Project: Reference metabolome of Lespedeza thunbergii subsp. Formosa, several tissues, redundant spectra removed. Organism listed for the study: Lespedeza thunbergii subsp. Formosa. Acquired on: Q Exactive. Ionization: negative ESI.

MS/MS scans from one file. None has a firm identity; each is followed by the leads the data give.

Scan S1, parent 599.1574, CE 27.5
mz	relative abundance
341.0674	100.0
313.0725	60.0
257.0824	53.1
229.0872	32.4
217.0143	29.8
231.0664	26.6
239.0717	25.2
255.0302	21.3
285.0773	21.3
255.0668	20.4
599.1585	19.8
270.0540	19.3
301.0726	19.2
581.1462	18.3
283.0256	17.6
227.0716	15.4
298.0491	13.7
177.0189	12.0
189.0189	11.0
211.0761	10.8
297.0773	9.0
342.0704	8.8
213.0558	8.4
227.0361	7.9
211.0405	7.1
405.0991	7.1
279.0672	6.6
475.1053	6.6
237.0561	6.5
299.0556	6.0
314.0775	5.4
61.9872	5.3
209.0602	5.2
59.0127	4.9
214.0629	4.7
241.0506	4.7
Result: Candidate ion formulas, none certain: C33H27O11- (score 0.84, explains 93%). If C33H27O11-: fragments: 581.1462 C33H25O10-, 475.1053 C26H19O9-, 405.0991 C23H17O7-, 341.0674 C18H13O7-, 313.0725 C17H13O6-, 301.0726 C16H13O6-, 299.0556 C16H11O6-, 297.0773 C17H13O5-, 285.0773 C16H13O5-, 279.0672 C17H11O4-, 257.0824 C15H13O4-, 255.0668 C15H11O4-, 241.0506 C14H9O4-, 239.0717 C15H11O3-, 237.0561 C15H9O3-, 231.0664 C13H11O4-, 229.0872 C14H13O3-, 227.0716 C14H11O3-, 227.0361 C13H7O4-, 213.0558 C13H9O3-, 211.0761 C14H11O2-, 211.0405 C13H7O3-, 209.0602 C14H9O2-, 177.0189 C9H5O4-.

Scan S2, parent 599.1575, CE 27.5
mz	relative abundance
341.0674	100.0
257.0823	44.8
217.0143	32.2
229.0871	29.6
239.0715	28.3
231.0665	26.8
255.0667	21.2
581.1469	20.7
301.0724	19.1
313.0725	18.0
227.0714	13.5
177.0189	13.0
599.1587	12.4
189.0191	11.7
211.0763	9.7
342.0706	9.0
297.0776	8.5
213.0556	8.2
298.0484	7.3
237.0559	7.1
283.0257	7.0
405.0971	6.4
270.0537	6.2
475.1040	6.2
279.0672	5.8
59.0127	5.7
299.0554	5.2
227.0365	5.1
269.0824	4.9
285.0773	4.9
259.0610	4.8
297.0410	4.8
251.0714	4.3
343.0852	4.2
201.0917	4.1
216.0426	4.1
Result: Precursor loses H2O to 581.1469. Candidate ion formulas, none certain: C33H27O11- (score 0.52, explains 97%); C21H31N2O18- (score 0.46, explains 100%). If C33H27O11-: fragment formulas: 581.1469 C33H25O10-, 475.1040 C26H19O9-, 405.0971 C23H17O7-, 341.0674 C18H13O7-, 313.0725 C17H13O6-, 301.0724 C16H13O6-, 297.0776 C17H13O5-, 297.0410 C16H9O6-, 285.0773 C16H13O5-, 279.0672 C17H11O4-, 269.0824 C16H13O4-, 259.0610 C14H11O5-, 257.0823 C15H13O4-, 255.0667 C15H11O4-, 251.0714 C16H11O3-, 239.0715 C15H11O3-, 237.0559 C15H9O3-, 231.0665 C13H11O4-, 229.0871 C14H13O3-, 227.0714 C14H11O3-, 213.0556 C13H9O3-, 211.0763 C14H11O2-, 201.0917 C13H13O2-, 177.0189 C9H5O4-.

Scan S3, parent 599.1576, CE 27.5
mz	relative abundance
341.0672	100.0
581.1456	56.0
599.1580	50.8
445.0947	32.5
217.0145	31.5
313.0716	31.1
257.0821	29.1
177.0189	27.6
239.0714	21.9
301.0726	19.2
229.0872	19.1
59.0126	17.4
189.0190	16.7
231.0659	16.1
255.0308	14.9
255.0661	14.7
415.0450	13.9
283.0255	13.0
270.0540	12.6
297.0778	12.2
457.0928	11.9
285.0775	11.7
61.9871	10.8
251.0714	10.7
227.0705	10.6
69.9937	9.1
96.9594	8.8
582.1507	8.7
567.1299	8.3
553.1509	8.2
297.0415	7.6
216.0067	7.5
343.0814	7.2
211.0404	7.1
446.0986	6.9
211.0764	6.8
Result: Candidate ion formulas, none certain: C33H27O11- (score 0.75, explains 90%). If C33H27O11-: fragments: 581.1456 C33H25O10-, 567.1299 C32H23O10-, 553.1509 C32H25O9-, 457.0928 C26H17O8-, 445.0947 C25H17O8-, 341.0672 C18H13O7-, 313.0716 C17H13O6-, 301.0726 C16H13O6-, 297.0778 C17H13O5-, 297.0415 C16H9O6-, 285.0775 C16H13O5-, 257.0821 C15H13O4-, 255.0661 C15H11O4-, 251.0714 C16H11O3-, 239.0714 C15H11O3-, 231.0659 C13H11O4-, 229.0872 C14H13O3-, 211.0764 C14H11O2-, 211.0404 C13H7O3-, 177.0189 C9H5O4-.

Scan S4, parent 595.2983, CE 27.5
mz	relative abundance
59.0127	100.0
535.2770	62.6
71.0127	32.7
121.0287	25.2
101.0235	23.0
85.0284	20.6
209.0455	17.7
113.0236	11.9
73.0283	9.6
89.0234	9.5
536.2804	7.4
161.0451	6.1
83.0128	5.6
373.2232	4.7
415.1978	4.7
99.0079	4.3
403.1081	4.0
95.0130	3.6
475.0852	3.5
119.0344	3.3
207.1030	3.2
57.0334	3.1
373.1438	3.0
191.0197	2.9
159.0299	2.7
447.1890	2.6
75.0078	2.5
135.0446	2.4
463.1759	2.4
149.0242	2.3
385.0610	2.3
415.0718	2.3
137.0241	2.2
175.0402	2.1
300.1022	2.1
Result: Precursor loses C2H4O2 to 535.2770. Candidate ion formulas, none certain: C28H43N4O10- (score 0.15, explains 88%).

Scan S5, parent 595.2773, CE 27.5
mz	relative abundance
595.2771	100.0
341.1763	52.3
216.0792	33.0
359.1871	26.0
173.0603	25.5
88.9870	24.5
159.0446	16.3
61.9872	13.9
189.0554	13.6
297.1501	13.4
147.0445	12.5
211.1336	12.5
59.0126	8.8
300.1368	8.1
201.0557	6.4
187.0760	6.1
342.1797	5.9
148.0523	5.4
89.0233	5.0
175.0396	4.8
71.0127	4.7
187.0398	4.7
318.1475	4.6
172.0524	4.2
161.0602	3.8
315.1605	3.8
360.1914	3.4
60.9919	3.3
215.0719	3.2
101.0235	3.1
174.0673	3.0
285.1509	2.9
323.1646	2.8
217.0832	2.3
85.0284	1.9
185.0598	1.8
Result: Candidate ion formulas, none certain: C31H39N4O8- (score 0.11, explains 88%).

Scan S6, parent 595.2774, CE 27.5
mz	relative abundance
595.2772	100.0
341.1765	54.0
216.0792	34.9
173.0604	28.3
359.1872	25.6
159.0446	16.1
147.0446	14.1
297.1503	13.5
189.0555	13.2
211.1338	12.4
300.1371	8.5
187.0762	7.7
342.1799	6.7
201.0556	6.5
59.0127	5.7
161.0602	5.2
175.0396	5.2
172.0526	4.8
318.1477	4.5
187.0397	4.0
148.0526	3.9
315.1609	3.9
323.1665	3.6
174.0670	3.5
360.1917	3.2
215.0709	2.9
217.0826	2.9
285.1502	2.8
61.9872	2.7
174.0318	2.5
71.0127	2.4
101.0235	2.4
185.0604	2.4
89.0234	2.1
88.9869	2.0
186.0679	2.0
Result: By mass alone: 174.0670 C9H8N3O-. Candidate ion formulas, none certain: C31H39N4O8- (score 0.14, explains 97%).

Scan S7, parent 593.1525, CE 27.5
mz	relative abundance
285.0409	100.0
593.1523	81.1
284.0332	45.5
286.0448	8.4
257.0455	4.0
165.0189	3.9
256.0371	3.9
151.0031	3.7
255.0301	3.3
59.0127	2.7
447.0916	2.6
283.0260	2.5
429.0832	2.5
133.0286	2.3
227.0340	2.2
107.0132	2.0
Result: Tentatively Veronicastroside, CC1OC(OC2C(Oc3cc(O)c4c(=O)cc(-c5ccc(O)c(O)c5)oc4c3)OC(CO)C(O)C2O)C(O)C(O)C1O or a related isomer (C27H30O15, [M-H]-). Confidence 0.58.
Assigned peaks: 593.1523: C27H29O15- (precursor); 285.0409: C15H9O6-; 284.0332: C15H8O6-•; 257.0455: C14H9O5-
Possible structures for C27H30O15 [M-H]- (probability): Veronicastroside, CC1OC(OC2C(Oc3cc(O)c4c(=O)cc(-c5ccc(O)c(O)c5)oc4c3)OC(CO)C(O)C2O)C(O)C(O)C1O: 0.58; something else: 0.42

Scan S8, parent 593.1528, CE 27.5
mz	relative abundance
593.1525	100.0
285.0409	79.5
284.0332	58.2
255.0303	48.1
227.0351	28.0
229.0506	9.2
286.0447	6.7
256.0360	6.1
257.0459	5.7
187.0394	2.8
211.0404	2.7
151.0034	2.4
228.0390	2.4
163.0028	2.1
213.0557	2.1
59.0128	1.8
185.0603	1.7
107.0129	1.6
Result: Tentatively kaempferol-3-O-rutinoside, CC1OC(OCC2OC(Oc3c(-c4ccc(O)cc4)oc4cc(O)cc(O)c4c3=O)C(O)C(O)C2O)C(O)C(O)C1O or a related isomer (C27H30O15, [M-H]-). Class: Flavonoids. Confidence 0.67.
Assigned peaks: 593.1525: C27H29O15- (precursor); 285.0409: C15H9O6-; 284.0332: C15H8O6-•; 257.0459: C14H9O5-; 229.0506: C13H9O4-; 227.0351: C13H7O4-
Possible structures for C27H30O15 [M-H]- (probability): kaempferol-3-O-rutinoside, CC1OC(OCC2OC(Oc3c(-c4ccc(O)cc4)oc4cc(O)cc(O)c4c3=O)C(O)C(O)C2O)C(O)C(O)C1O: 0.67; Kaempferol-3-O-glucoside-3''-rhamnoside, CC1OC(OC2C(O)C(CO)OC(Oc3c(-c4ccc(O)cc4)oc4cc(O)cc(O)c4c3=O)C2O)C(O)C(O)C1O: 0.03; Kaempferol-7-O-neohesperidoside, CC1OC(OC2C(Oc3c(-c4ccc(O)cc4)oc4cc(O)cc(O)c4c3=O)OC(CO)C(O)C2O)C(O)C(O)C1O: 0.03; something else: 0.27
